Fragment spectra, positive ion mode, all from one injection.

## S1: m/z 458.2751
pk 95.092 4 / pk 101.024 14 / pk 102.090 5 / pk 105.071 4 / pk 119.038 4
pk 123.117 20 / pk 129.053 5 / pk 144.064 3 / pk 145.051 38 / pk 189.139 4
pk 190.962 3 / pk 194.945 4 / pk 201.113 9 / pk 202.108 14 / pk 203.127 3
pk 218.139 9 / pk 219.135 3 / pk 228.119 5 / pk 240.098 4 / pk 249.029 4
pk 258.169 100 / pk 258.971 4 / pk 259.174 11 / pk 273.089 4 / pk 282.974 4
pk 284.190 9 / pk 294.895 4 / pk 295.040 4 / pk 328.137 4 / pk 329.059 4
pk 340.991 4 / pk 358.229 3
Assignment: By mass alone: 123.117 C9H15+, 101.024 C4H5O3+. RT = 233 s

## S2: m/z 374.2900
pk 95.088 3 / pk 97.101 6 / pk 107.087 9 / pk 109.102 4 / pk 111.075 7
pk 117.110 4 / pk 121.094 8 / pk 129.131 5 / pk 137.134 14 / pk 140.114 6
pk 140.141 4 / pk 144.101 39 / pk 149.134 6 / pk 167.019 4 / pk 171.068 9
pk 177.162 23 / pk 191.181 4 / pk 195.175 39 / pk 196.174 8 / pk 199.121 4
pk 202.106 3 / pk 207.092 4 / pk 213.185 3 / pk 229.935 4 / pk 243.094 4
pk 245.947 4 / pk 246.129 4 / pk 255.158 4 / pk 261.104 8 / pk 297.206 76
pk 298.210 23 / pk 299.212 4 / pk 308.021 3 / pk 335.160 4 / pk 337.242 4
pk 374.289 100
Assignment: Main product ions: 297.206 C17H29O4+, 195.175 C13H23O+. Tentative composition C20H40NO5+. Estimated probability 0.61. RT = 243 s

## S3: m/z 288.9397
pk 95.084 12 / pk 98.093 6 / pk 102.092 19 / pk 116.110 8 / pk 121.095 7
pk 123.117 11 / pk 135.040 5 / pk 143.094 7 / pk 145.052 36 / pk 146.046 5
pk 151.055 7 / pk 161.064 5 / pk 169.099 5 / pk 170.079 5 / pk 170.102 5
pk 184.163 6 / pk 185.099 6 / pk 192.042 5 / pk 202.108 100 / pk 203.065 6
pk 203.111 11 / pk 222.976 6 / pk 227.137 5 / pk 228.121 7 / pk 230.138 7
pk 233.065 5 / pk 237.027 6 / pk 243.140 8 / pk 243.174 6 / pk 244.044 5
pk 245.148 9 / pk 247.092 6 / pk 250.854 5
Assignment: No annotation. RT = 227 s

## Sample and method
Organism or sample type: Trachymyrmex septentrionalis
Acquired on: maXis
This injection: material: ants; extract: dichloromethane:methanol 2:1; method: C18 reversed phase, ESI positive, maXis Q-TOF
Project: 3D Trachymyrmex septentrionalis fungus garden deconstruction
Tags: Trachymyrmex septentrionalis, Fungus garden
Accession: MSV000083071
